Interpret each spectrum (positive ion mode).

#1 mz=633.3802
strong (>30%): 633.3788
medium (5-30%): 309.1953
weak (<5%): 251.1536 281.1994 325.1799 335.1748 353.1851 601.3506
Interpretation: Likely Geissospermine, CC=C1CN2CCc3c([nH]c4ccccc34)C2CC1C(C(=O)OC)C1OCC2C3CC4N(CCC45c4ccccc4N1C25)CC3CC (C40H48N4O3, [M+H]+).
Possible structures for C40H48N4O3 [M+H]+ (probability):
0.78 Geissospermine, CC=C1CN2CCc3c([nH]c4ccccc34)C2CC1C(C(=O)OC)C1OCC2C3CC4N(CCC45c4ccccc4N1C25)CC3CC
0.22 something else
Peak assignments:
633.3788 C40H49N4O3+ precursor
601.3506 C39H45N4O2+
353.1851 C21H25N2O3+
335.1748 C21H23N2O2+
325.1799 C21H25O3+
309.1953 C20H25N2O+ (piece *C1OCC2C3CC4N(CCC45c4ccccc4N1C25)CC3CC)
251.1536 C17H19N2+ (piece *C1CC2c3[nH]c4ccccc4c3CCN2CC1=CC)

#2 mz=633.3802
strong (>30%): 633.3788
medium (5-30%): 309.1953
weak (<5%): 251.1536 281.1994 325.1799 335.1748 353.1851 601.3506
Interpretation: Likely Geissospermine, CC=C1CN2CCc3c([nH]c4ccccc34)C2CC1C(C(=O)OC)C1OCC2C3CC4N(CCC45c4ccccc4N1C25)CC3CC (C40H48N4O3, [M+H]+). Class: Strychnos alkaloids.
Possible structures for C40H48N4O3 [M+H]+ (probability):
0.78 Geissospermine, CC=C1CN2CCc3c([nH]c4ccccc34)C2CC1C(C(=O)OC)C1OCC2C3CC4N(CCC45c4ccccc4N1C25)CC3CC
0.22 something else
Peak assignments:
633.3788 C40H49N4O3+ precursor
601.3506 C39H45N4O2+
353.1851 C21H25N2O3+
335.1748 C21H23N2O2+
325.1799 C21H25O3+
309.1953 C20H25N2O+ (piece *C1OCC2C3CC4N(CCC45c4ccccc4N1C25)CC3CC)
251.1536 C17H19N2+ (piece *C1CC2c3[nH]c4ccccc4c3CCN2CC1=CC)

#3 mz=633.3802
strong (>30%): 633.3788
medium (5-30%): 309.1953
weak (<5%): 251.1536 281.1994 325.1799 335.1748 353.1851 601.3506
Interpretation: Likely Geissospermine, CC=C1CN2CCc3c([nH]c4ccccc34)C2CC1C(C(=O)OC)C1OCC2C3CC4N(CCC45c4ccccc4N1C25)CC3CC (C40H48N4O3, [M+H]+).
Possible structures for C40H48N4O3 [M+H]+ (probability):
0.78 Geissospermine, CC=C1CN2CCc3c([nH]c4ccccc34)C2CC1C(C(=O)OC)C1OCC2C3CC4N(CCC45c4ccccc4N1C25)CC3CC
0.22 something else
Peak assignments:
633.3788 C40H49N4O3+ precursor
601.3506 C39H45N4O2+
353.1851 C21H25N2O3+
335.1748 C21H23N2O2+
325.1799 C21H25O3+
309.1953 C20H25N2O+ (piece *C1OCC2C3CC4N(CCC45c4ccccc4N1C25)CC3CC)
251.1536 C17H19N2+ (piece *C1CC2c3[nH]c4ccccc4c3CCN2CC1=CC)

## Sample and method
Study design: A spectral library of 172 monoterpene indole alkaloid reference compounds was recorded by LC-MS/MS from eight natural product laboratories. Each run is a single pure standard; the library was validated by dereplicating a Catharanthus roseus leaf extract.
Preparation in this study: Each alkaloid diluted to 1 mg/mL in methanol; Agilent 1260 HPLC with 6530 ESI-Q-TOF, positive mode, Sunfire C18 column, water/methanol formic acid gradient 30 min, MS/MS at 30, 50, 70 eV.
Method: Agilent 6530 ESI-Q-TOF positive mode, C18, MS/MS 30/50/70 eV
Extract: methanol
Run type: standard
Material: standard: Geissospermine
Dataset: MetaboLights MTBLS142 - GNPS Collected tandem mass spectrometry data on monoterpene indole alkaloids from natural product chemistry research
